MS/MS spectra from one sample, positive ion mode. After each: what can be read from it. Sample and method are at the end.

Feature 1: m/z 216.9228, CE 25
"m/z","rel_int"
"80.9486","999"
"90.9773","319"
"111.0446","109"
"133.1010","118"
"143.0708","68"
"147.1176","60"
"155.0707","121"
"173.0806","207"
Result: Likely salt cluster ion: C2H2O4ClNa4+. Observed at 18.5 min.

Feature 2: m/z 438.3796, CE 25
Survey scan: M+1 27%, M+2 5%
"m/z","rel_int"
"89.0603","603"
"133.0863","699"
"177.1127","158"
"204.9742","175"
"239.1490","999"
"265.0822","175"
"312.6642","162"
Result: C23H52NO6+; most likely C23H48O6 as [M+NH4]+. No structure assigned. Observed at 18.5 min.

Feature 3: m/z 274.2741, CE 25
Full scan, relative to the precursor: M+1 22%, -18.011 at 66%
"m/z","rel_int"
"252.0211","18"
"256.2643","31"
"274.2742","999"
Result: Composition C16H36NO2+; not identified further. A better scan would help confirm this. Observed at 18.6 min.
Assigned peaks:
256.2643 = C16H34NO+ (H2O lost)
274.2742 = precursor
Ranked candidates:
Palmitic acid, CCCCCCCCCCCCCCCC(=O)O as [M+NH4]+ 0.30
Lauryldiethanolamine, CCCCCCCCCCCCN(CCO)CCO as [M+H]+ 0.06
something else 0.64

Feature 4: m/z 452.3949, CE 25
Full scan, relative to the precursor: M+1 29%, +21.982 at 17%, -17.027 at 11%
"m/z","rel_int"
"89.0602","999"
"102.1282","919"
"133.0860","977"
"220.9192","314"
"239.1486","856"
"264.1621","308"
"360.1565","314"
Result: Tentative composition C24H54NO6+. Observed at 18.6 min.

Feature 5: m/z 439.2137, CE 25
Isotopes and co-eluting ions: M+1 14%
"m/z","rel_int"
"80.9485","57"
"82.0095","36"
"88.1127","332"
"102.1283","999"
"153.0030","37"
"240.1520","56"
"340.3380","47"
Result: By mass alone: 102.1283 C6H16N+, 88.1127 C5H14N+. No formula scored well. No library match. Observed at 18.6 min.

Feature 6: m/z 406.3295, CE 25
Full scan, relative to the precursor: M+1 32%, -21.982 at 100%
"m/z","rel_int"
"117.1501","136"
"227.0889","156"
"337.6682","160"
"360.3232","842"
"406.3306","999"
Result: Tentative composition C23H45NNaO3+. A better scan would help confirm this. Observed at 18.6 min.

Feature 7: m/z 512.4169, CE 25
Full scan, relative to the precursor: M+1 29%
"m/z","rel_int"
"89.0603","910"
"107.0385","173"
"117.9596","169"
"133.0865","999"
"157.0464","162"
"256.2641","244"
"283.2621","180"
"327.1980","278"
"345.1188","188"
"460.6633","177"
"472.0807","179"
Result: Composition C26H58NO8+; not identified further. Class: Organooxygen compounds. A better scan would help confirm this. Observed at 18.5 min.
Assigned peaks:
89.0603 = C4H9O2+
133.0865 = C6H13O3+
256.2641 = C16H34NO+

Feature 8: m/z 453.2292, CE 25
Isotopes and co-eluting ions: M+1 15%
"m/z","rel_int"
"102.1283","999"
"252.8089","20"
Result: By mass alone: 102.1283 C6H16N+. No formula scored well. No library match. Observed at 18.5 min.

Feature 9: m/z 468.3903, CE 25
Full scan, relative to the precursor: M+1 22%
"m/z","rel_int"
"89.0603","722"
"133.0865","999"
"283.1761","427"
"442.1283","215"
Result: C24H54NO7+; most likely C24H50O7 as [M+NH4]+. No structure assigned. A better scan would help confirm this. Observed at 18.5 min.
Assigned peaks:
283.1761 = C12H27O7+
Ranked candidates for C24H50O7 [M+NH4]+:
Hexaethylene glycol monododecyl ether, CCCCCCCCCCCCOCCOCCOCCOCCOCCOCCO 0.26
something else 0.74

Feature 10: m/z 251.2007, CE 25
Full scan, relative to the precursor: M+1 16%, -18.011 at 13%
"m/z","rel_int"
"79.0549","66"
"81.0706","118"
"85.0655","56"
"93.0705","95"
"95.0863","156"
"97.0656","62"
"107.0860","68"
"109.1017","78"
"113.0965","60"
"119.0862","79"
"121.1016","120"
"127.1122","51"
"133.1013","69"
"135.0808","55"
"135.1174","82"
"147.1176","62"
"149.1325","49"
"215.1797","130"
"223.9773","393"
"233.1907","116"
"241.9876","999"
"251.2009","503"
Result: Composition C16H27O2+; not identified further. Observed at 18.5 min.

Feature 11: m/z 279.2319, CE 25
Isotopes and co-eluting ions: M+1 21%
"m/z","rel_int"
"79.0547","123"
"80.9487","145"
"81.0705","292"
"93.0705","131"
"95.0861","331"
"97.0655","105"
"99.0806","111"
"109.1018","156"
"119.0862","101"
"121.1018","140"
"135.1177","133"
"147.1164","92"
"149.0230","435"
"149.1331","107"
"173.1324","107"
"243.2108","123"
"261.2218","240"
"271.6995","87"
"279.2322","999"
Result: Composition C18H31O2+; not identified further. Observed at 18.6 min.
Assigned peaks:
79.0547 = C6H7+
81.0705 = C6H9+
93.0705 = C7H9+
95.0861 = C7H11+
97.0655 = C6H9O+
99.0806 = C6H11O+
109.1018 = C8H13+
119.0862 = C9H11+
121.1018 = C9H13+
135.1177 = C10H15+
149.1331 = C11H17+
261.2218 = C18H29O+ (H2O lost)
279.2322 = precursor

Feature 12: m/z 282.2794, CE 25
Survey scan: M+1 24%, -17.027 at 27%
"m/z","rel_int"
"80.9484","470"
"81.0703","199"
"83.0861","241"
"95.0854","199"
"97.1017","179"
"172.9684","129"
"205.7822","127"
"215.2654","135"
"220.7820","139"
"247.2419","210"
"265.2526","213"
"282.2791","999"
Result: Composition C18H36NO+; not identified further. Possibly formed in the source. Observed at 18.5 min.

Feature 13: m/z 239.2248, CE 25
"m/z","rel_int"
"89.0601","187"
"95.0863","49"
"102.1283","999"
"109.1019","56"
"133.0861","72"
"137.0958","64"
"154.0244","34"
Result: By mass alone: 102.1283 C6H16N+. No formula scored well. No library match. The spectrum may be mixed. Observed at 18.5 min.

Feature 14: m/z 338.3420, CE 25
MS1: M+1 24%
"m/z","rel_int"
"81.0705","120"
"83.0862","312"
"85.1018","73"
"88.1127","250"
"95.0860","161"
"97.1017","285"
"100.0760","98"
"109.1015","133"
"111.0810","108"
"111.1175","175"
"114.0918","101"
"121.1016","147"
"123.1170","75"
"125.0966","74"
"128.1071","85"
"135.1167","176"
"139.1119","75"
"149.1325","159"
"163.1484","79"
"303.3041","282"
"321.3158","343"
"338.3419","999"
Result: Composition C22H44NO+; not identified further. Class: Fatty Acyls. Observed at 18.5 min.
Assigned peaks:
81.0705 = C6H9+
83.0862 = C6H11+
85.1018 = C6H13+
88.1127 = C5H14N+
95.0860 = C7H11+
97.1017 = C7H13+
100.0760 = C5H10NO+
109.1015 = C8H13+
111.0810 = C7H11O+
111.1175 = C8H15+
114.0918 = C6H12NO+
121.1016 = C9H13+
123.1170 = C9H15+
125.0966 = C8H13O+
128.1071 = C7H14NO+
135.1167 = C10H15+
139.1119 = C9H15O+
149.1325 = C11H17+
163.1484 = C12H19+
338.3419 = precursor

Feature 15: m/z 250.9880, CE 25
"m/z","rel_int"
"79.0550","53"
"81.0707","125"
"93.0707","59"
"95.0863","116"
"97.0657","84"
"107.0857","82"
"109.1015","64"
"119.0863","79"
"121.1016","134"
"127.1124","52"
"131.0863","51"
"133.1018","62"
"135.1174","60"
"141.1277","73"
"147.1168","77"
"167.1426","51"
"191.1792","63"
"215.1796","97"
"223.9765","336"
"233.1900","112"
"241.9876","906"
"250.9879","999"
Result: No formula scored well. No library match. The spectrum may be mixed. Observed at 18.5 min.

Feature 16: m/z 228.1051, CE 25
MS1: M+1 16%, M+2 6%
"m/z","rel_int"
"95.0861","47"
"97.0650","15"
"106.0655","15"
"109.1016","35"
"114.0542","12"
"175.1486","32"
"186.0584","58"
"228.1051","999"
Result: Precursor loses C3H6 to 186.0584. By mass alone: 109.1016 C8H13+, 106.0655 C7H8N+, 97.0650 C6H9O+, 95.0861 C7H11+. No formula scored well. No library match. Observed at 18.6 min.

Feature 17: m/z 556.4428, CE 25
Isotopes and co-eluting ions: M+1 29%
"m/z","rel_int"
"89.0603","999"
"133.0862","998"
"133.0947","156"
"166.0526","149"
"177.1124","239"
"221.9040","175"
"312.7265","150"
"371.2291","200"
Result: [M+NH4]+ of C28H58O9; probably Octaethylene glycol monododecyl ether, CCCCCCCCCCCCOCCOCCOCCOCCOCCOCCOCCOCCO or a near isomer. Class: Organooxygen compounds. Observed at 18.5 min.
Assigned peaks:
89.0603 = C4H9O2+
133.0862 = C6H13O3+
177.1124 = C8H17O4+
371.2291 = C16H35O9+
Ranked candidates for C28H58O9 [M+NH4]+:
Octaethylene glycol monododecyl ether, CCCCCCCCCCCCOCCOCCOCCOCCOCCOCCOCCOCCO 0.73
something else 0.27

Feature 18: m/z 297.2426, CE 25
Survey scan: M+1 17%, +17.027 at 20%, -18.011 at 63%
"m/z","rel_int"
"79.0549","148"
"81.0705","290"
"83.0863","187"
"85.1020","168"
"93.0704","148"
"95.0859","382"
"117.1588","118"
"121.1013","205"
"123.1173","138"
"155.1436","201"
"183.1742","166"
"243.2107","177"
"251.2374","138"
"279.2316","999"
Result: Composition C18H33O3+; not identified further. Observed at 18.5 min.
Assigned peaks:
79.0549 = C6H7+
81.0705 = C6H9+
83.0863 = C6H11+
85.1020 = C6H13+
93.0704 = C7H9+
95.0859 = C7H11+
121.1013 = C9H13+
123.1173 = C9H15+
155.1436 = C10H19O+
251.2374 = C17H31O+ (CH2O2 lost)

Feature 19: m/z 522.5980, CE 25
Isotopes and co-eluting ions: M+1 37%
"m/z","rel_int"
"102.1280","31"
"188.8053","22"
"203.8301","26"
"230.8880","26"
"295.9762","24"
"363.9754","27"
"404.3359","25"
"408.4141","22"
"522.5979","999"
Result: Tentative composition C36H76N+. Observed at 18.5 min.

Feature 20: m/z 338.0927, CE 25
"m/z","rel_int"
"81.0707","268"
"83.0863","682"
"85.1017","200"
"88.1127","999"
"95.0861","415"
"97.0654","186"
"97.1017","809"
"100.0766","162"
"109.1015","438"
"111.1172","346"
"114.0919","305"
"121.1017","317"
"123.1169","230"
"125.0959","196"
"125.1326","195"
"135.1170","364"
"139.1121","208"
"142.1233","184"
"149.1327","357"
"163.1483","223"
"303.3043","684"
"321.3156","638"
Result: By mass alone: 142.1233 C8H16NO+, 139.1121 C9H15O+, 135.1170 C10H15+, 125.1326 C9H17+, 121.1017 C9H13+, 114.0919 C6H12NO+, 111.1172 C8H15+, 109.1015 C8H13+, 100.0766 C5H10NO+, 97.1017 C7H13+, 97.0654 C6H9O+, 95.0861 C7H11+, 88.1127 C5H14N+, 85.1017 C6H13+, 83.0863 C6H11+, 81.0707 C6H9+. No formula scored well. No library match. The spectrum may be mixed. Observed at 18.6 min.

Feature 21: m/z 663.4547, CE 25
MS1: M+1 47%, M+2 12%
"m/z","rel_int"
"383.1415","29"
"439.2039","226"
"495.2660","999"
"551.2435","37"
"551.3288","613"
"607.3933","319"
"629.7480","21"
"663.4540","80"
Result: [M+H]+ of C42H63O4P, probably Tris(2,4-di-tert-butylphenyl)phosphate, CC(C)(C)c1ccc(OP(=O)(Oc2ccc(C(C)(C)C)cc2C(C)(C)C)Oc2ccc(C(C)(C)C)cc2C(C)(C)C)c(C(C)(C)C)c1. Observed at 18.5 min.

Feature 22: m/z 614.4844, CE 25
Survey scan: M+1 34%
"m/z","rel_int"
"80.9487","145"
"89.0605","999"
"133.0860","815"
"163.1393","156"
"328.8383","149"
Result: Tentatively CCCCCCCCCCCCCOCCOCCOCCOCCOCCOCCOCCOCCOCCO or a related isomer (C31H64O10, [M+NH4]+). Observed at 18.5 min.
Assigned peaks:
89.0605 = C4H9O2+
133.0860 = C6H13O3+
Ranked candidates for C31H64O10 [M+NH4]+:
CCCCCCCCCCCCCOCCOCCOCCOCCOCCOCCOCCOCCOCCO 0.35
CCCCCCCOCCOCCOCCOCCOCCOCCOCCOCCOCCOCCCCCC 0.03
something else 0.62

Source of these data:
Species: Homo sapiens
Instrument: Thermo Q Exactive Orbitrap
This injection: medium: DMEM with 10% fetal bovine serum; material: renal cancer cells; method: positive ion mode; genotype: STBD1 knockdown (shSTBD1); strain: RCC4; extract: methanol-chloroform lipid extraction
Dataset: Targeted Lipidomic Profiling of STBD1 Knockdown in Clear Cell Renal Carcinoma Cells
